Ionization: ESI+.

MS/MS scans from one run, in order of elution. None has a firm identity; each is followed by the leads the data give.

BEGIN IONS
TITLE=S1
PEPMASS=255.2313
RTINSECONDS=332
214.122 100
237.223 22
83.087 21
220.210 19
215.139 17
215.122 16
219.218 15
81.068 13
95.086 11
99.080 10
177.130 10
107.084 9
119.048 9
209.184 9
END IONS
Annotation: Tentative composition C16H31O2+.

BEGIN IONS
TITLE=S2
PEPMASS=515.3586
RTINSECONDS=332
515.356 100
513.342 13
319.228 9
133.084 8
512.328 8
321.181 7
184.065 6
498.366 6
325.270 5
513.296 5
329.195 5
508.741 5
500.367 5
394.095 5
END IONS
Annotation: Tentative composition C28H51O8+. A better scan would help confirm this.

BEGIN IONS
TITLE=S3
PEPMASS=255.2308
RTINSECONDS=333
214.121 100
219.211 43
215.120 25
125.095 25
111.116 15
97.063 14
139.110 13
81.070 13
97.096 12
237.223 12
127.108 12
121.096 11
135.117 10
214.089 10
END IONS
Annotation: Composition C16H31O2+; not identified further.

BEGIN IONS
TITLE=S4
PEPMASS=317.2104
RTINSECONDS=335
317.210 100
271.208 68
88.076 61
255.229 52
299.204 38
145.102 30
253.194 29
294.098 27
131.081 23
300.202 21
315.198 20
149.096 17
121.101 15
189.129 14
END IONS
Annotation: Ion C20H29O3+, likely [M+H]+ of C20H28O3; structure open.

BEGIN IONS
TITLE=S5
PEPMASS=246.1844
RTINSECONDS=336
246.184 100 precursor
119.048 39 C8H7O+
164.105 17
120.051 6
165.104 3
146.101 3
176.106 2 C11H14NO+ loss of C5H10
118.067 2
105.070 2 C8H9+
228.110 2
83.085 2 C6H11+
91.055 2 C7H7+
99.082 2
117.089 2
END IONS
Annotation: Composition C16H24NO+; not identified further. Class: Benzene and substituted derivatives. A better scan would help confirm this. Estimated probability 0.98.

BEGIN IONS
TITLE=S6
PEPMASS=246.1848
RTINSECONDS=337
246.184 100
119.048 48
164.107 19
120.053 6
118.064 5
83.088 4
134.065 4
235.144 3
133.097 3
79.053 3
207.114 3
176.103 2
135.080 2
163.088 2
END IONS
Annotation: Composition C16H24NO+; not identified further. A better scan would help confirm this.

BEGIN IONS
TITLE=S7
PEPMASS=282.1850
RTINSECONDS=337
164.106 100 C10H14NO+
119.085 52 C9H11+
165.108 15
282.187 13 precursor
263.198 9
119.056 6
142.126 6
219.204 6
93.064 5
95.083 5
263.243 5
113.095 5 C7H13O+
117.069 5 C9H9+
103.049 5
END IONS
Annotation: Ion C19H24NO+, likely [M+H]+ of C19H23NO; structure open. Estimated probability 0.79.

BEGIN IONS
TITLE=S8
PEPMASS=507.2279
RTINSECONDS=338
238.123 100 C16H16NO+ from *CC(Cc1ccccc1)NC(=O)c1ccccc1
239.126 47
256.135 34
429.320 28
259.279 24
105.033 17 C7H5O+ benzoyl
224.106 17 C15H14NO+ from *C(Cc1ccccc1)NC(=O)c1ccccc1
192.140 16
117.069 15 C9H9+
252.102 14 C16H14NO2+
258.284 13
134.094 12
315.188 9
316.285 8
END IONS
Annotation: Likely Asperphenamate, O=C(NC(COC(=O)C(Cc1ccccc1)NC(=O)c1ccccc1)Cc1ccccc1)c1ccccc1 (C32H30N2O4, [M+H]+). Class: Carboxylic acids and derivatives. Estimated probability 0.82.
Structure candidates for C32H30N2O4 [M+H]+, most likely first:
Asperphenamate, O=C(NC(COC(=O)C(Cc1ccccc1)NC(=O)c1ccccc1)Cc1ccccc1)c1ccccc1 (82%)
Aurantiamide benzoate, O=C(NC(Cc1ccccc1)C(=O)NC(COC(=O)c1ccccc1)Cc1ccccc1)c1ccccc1 (10%)
something else (8%)

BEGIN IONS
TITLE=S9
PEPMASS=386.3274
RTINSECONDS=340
192.138 100 C12H18NO+
193.141 86
119.049 20 C8H7O+
120.052 13
194.144 11
368.319 3
END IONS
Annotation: Tentative composition C22H44NO4+. A better scan would help confirm this. Estimated probability 0.85.

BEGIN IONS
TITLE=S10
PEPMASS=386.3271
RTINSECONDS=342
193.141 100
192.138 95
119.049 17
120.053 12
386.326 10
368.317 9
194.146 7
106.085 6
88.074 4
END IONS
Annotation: Composition C22H44NO4+; not identified further. A better scan would help confirm this.

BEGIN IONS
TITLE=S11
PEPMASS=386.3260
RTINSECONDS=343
192.137 100 C12H18NO+
193.140 87
119.048 14 C8H7O+
368.313 13 C22H42NO3+ loss of H2O
194.144 12
386.325 11 precursor
106.086 9 C4H12NO2+
120.052 8
88.075 5 C4H10NO+
369.318 4
133.065 4
END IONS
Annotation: Composition C22H44NO4+; not identified further. A better scan would help confirm this. Estimated probability 0.94.

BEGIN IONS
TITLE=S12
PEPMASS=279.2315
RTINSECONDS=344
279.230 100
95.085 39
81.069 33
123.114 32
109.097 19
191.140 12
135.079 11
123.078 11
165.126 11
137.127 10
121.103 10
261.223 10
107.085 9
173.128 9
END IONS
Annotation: Composition C18H31O2+; not identified further.

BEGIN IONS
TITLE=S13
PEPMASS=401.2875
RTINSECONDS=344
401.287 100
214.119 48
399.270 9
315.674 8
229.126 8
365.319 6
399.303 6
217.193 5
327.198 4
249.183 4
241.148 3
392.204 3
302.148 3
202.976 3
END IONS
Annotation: Composition C20H42NaO6+; not identified further. Another ion of the same compound would help confirm this.

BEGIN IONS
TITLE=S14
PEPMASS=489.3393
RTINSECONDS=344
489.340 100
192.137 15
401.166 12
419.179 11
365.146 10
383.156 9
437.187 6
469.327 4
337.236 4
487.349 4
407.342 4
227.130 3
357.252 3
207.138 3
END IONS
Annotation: Composition C24H50NaO8+; not identified further. Another ion of the same compound would help confirm this.

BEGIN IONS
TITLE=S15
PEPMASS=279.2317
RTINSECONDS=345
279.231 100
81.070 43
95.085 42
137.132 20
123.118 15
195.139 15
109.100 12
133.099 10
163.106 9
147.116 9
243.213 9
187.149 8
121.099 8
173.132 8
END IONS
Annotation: Composition C18H31O2+; not identified further. A better scan would help confirm this.

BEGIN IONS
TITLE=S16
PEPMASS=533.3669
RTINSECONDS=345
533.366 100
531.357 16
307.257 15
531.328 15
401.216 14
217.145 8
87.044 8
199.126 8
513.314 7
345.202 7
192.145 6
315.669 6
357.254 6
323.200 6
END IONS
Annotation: Low-mass fragments fit 87.044 C4H7O2+.

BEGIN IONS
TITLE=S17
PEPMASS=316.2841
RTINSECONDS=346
106.086 100 C4H12NO2+
316.284 81 precursor
88.075 33 C4H10NO+
255.233 33
256.233 11
298.271 9 C18H36NO2+ loss of H2O
95.084 4 C7H11+
296.290 4
END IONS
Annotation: [M+H]+ of C18H37NO3; a weak lead is N,N-bis(2-hydroxyethyl)tetradecanamide, CCCCCCCCCCCCCC(=O)N(CCO)CCO or something close to it. A better scan would help confirm this. Estimated probability 0.62.
Structure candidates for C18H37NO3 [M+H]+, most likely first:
N,N-bis(2-hydroxyethyl)tetradecanamide, CCCCCCCCCCCCCC(=O)N(CCO)CCO (62%)
something else (38%)

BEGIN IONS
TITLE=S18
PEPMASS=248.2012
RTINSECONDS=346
248.200 100 precursor
119.048 64 C8H7O+
164.107 8 C10H14NO+ loss of C6H12
120.065 4
149.089 4
109.067 4
125.095 3 C8H13O+
132.044 3
119.152 3
147.098 3
END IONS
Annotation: Ion C16H26NO+, likely [M+H]+ of C16H25NO; structure open. Estimated probability 0.76.
Structure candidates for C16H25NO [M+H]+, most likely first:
3-methyl-N-octylbenzamide, CCCCCCCCNC(=O)c1cccc(C)c1 (20%)
N,N-dibutyl-4-methylbenzamide, CCCCN(CCCC)C(=O)c1ccc(C)cc1 (12%)
N,N-dibutyl-2-methylbenzamide, CCCCN(CCCC)C(=O)c1ccccc1C (11%)
4-methyl-N-octylbenzamide, CCCCCCCCNC(=O)c1ccc(C)cc1 (11%)
4-methyl-N-(6-methylheptyl)benzamide, Cc1ccc(C(=O)NCCCCCC(C)C)cc1 (7%)
something else (39%)

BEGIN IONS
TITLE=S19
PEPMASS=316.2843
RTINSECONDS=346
106.085 100 C4H12NO2+
316.284 96 precursor
88.075 33 C4H10NO+
255.231 21 C16H31O2+ loss of C2H7NO
298.277 7
256.237 5
107.089 5
END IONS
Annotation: Likely N,N-bis(2-hydroxyethyl)tetradecanamide, CCCCCCCCCCCCCC(=O)N(CCO)CCO or a close isomer (C18H37NO3, [M+H]+). Class: Fatty Acyls. Estimated probability 0.73.
Structure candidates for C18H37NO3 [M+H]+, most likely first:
N,N-bis(2-hydroxyethyl)tetradecanamide, CCCCCCCCCCCCCC(=O)N(CCO)CCO (73%)
something else (27%)

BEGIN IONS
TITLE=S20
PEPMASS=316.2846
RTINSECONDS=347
106.086 100 C4H12NO2+
316.284 97 precursor
88.075 33 C4H10NO+
255.231 23 C16H31O2+ loss of C2H7NO
298.274 5 C18H36NO2+ loss of H2O
107.089 5
256.235 4
END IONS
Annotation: Likely N,N-bis(2-hydroxyethyl)tetradecanamide, CCCCCCCCCCCCCC(=O)N(CCO)CCO or a close isomer (C18H37NO3, [M+H]+). Class: Fatty Acyls. Estimated probability 0.73.
Structure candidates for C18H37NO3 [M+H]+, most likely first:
N,N-bis(2-hydroxyethyl)tetradecanamide, CCCCCCCCCCCCCC(=O)N(CCO)CCO (73%)
something else (27%)

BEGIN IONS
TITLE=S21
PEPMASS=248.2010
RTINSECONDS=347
248.201 100 precursor
119.049 48 C8H7O+
164.109 19
229.130 7
221.159 6
146.097 5 C10H12N+
224.092 5
172.119 5
165.110 4
202.963 4
95.089 4
161.131 4
208.121 3
232.197 3
END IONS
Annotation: Ion C16H26NO+, likely [M+H]+ of C16H25NO; structure open. Estimated probability 0.78.
Structure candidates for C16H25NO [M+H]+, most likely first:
N,N-dibutyl-4-methylbenzamide, CCCCN(CCCC)C(=O)c1ccc(C)cc1 (16%)
N,N-dibutyl-2-methylbenzamide, CCCCN(CCCC)C(=O)c1ccccc1C (13%)
4-methyl-N-octylbenzamide, CCCCCCCCNC(=O)c1ccc(C)cc1 (12%)
3-methyl-N-octylbenzamide, CCCCCCCCNC(=O)c1cccc(C)c1 (6%)
something else (53%)

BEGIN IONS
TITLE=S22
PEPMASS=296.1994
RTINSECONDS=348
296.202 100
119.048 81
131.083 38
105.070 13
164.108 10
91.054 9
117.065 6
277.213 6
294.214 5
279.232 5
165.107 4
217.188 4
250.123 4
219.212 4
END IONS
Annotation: Low-mass fragments fit 105.070 C8H9+, 91.054 C7H7+.

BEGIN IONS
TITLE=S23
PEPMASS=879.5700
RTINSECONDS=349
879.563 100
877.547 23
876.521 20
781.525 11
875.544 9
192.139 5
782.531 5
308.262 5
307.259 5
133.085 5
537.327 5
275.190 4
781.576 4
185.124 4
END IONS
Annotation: No annotation.

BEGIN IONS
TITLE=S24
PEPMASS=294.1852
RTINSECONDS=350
131.086 100 C10H11+
119.048 55 C8H7O+
294.189 18
176.108 17
132.088 14
120.054 8
277.215 6
279.238 4
101.070 4
277.190 3
155.103 3
END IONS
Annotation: Tentative composition C20H24NO+. Estimated probability 0.82.

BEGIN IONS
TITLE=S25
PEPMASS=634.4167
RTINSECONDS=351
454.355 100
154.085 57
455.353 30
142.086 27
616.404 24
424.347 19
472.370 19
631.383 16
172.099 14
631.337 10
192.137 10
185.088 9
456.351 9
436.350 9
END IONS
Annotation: Mass differences fit H2O to 616.404, C6H12O6 to 454.355. Low-mass fragments fit 142.086 C7H12NO2+.

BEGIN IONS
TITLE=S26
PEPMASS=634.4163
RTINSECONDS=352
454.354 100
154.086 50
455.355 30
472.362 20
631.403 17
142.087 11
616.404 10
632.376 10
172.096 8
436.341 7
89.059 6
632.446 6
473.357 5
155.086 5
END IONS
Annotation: Mass differences fit C6H10O5 to 472.362, C6H12O6 to 454.354. Low-mass fragments fit 154.086 C8H12NO2+, 89.059 C4H9O2+.

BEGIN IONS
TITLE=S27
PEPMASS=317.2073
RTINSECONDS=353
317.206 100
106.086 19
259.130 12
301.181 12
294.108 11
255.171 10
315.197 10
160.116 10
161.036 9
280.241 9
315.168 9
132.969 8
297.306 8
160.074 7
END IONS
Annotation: Tentative composition C18H30NaO3+. A better scan would help confirm this.

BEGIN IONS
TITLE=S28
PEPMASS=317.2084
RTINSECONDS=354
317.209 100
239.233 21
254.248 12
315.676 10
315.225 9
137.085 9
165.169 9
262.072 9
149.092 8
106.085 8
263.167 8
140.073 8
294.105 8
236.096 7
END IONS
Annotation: Tentative composition C18H30NaO3+. A better scan would help confirm this.

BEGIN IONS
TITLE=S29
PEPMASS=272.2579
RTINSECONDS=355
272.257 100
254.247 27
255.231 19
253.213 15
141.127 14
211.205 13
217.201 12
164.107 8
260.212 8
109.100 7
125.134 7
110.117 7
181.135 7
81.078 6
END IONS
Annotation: Ion C16H34NO2+, likely [M+H]+ of C16H33NO2; structure open.
